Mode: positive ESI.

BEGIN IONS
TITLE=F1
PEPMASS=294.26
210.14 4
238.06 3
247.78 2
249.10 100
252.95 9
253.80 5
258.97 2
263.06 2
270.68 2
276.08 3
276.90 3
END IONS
Best ion formula, uncertain: C15H36NO4+. This spectrum alone may not be enough to confirm it. Retention 6.0 min. CE 35.

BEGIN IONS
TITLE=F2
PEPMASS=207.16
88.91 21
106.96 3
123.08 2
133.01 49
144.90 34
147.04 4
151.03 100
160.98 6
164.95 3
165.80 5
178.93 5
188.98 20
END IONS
Best ion formula, uncertain: C10H23O4+. This spectrum alone may not be enough to confirm it. Retention 6.7 min. CE 35.

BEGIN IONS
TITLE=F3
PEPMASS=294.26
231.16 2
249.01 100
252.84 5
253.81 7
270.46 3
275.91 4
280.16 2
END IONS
Best ion formula, uncertain: C15H36NO4+. This spectrum alone may not be enough to confirm it. Retention 7.0 min. CE 35.

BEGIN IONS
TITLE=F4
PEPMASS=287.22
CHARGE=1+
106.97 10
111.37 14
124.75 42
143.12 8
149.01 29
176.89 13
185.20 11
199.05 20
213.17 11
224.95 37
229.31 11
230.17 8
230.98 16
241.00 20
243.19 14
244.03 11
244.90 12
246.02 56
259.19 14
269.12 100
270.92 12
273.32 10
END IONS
Best ion formula, uncertain: C16H31O4+. This spectrum alone may not be enough to confirm it. Retention 7.3 min. CE 35.

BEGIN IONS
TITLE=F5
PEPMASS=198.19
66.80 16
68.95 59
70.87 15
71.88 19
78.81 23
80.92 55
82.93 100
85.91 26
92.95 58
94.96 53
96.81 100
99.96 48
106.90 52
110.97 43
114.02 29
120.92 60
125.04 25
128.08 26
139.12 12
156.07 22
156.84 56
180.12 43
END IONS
Best ion formula, uncertain: C12H24NO+. This spectrum alone may not be enough to confirm it. Retention 7.3 min. CE 35.

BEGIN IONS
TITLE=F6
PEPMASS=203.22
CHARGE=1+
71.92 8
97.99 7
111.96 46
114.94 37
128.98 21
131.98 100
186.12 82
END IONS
Best ion formula, uncertain: C10H27N4+. This spectrum alone may not be enough to confirm it. Retention 8.2 min. CE 35.

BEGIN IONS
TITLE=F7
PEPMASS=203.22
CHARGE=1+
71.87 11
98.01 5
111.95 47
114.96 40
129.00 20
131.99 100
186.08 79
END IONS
Best ion formula, uncertain: C10H27N4+. This spectrum alone may not be enough to confirm it. Retention 8.6 min. CE 35.

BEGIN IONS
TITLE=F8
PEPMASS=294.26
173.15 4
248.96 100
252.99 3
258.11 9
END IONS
Best ion formula, uncertain: C15H36NO4+. This spectrum alone may not be enough to confirm it. Retention 8.8 min. CE 35.

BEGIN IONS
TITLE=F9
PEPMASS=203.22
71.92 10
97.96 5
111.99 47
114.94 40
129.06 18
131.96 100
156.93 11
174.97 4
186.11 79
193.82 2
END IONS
Best ion formula, uncertain: C10H27N4+. This spectrum alone may not be enough to confirm it. Retention 9.2 min. CE 35.

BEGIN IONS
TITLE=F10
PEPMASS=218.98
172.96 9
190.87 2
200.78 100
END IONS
Best ion formula, uncertain: C7H4N2NaO3S+. This spectrum alone may not be enough to confirm it. Retention 9.6 min. CE 35.

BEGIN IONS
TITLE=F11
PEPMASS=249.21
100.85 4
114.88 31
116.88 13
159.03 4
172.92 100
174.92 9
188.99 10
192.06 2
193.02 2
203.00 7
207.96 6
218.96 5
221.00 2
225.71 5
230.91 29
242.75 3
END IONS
Best ion formula, uncertain: C13H29O4+. This spectrum alone may not be enough to confirm it. Retention 10.0 min. CE 35.

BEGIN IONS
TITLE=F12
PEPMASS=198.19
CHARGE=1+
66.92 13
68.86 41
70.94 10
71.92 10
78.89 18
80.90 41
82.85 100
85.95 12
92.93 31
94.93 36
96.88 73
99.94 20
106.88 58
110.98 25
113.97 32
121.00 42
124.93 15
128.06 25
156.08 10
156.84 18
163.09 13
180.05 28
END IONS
Best ion formula, uncertain: C12H24NO+. This spectrum alone may not be enough to confirm it. Retention 10.2 min. CE 35.

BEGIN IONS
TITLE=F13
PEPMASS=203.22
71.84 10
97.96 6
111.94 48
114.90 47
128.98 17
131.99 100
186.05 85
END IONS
Best ion formula, uncertain: C10H27N4+. This spectrum alone may not be enough to confirm it. Retention 10.4 min. CE 35.

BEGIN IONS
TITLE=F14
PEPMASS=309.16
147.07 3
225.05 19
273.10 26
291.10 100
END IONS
Best ion formula, uncertain: C12H25N2O7+. This spectrum alone may not be enough to confirm it. Retention 10.4 min. CE 35.

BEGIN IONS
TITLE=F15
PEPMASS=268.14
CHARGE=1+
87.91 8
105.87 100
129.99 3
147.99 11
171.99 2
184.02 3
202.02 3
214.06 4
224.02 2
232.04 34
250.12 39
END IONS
Best ion formula, uncertain: C10H22NO7+. This spectrum alone may not be enough to confirm it. Retention 11.4 min. CE 35.

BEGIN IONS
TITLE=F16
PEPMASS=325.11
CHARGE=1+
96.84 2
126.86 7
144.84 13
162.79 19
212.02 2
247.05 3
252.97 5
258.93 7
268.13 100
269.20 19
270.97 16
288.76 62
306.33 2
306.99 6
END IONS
Best ion formula, uncertain: C12H21O10+. This spectrum alone may not be enough to confirm it. Retention 13.5 min. CE 35.

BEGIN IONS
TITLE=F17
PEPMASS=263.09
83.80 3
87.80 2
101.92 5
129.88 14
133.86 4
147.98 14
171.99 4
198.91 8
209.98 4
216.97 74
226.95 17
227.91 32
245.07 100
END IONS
Best ion formula, uncertain: C9H15N2O7+. This spectrum alone may not be enough to confirm it. Retention 13.7 min. CE 35.

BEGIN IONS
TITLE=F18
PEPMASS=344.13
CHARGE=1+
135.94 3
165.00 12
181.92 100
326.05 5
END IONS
Best ion formula, uncertain: C15H22NO8+. This spectrum alone may not be enough to confirm it. Retention 13.9 min. CE 35.

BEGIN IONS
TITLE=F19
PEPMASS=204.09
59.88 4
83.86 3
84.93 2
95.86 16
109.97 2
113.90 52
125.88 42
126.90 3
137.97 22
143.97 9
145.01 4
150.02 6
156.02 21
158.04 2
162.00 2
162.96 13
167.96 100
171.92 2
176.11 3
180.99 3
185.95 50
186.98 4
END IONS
Best ion formula, uncertain: C8H14NO5+. This spectrum alone may not be enough to confirm it. Retention 17.1 min. CE 35.

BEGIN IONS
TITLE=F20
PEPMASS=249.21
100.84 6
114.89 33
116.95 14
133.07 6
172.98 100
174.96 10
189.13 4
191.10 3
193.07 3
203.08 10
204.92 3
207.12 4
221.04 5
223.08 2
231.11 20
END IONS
Best ion formula, uncertain: C13H29O4+. This spectrum alone may not be enough to confirm it. Retention 19.3 min. CE 35.

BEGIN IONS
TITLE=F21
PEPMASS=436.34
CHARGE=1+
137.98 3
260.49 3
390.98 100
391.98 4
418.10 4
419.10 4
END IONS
Best ion formula, uncertain: C26H46NO4+. This spectrum alone may not be enough to confirm it. Retention 19.6 min. CE 35.

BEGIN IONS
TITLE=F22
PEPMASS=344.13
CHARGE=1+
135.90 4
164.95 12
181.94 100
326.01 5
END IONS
Best ion formula, uncertain: C15H22NO8+. This spectrum alone may not be enough to confirm it. Retention 20.3 min. CE 35.

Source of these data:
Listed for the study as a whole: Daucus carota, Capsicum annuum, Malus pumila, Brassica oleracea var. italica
Acquired on: LTQ-FT (Thermo Fisher Scientific)
Sample: organism: Cucurbita maxima; isolate: KDRI2022_SE62_KP014; tissue: fruit
Project: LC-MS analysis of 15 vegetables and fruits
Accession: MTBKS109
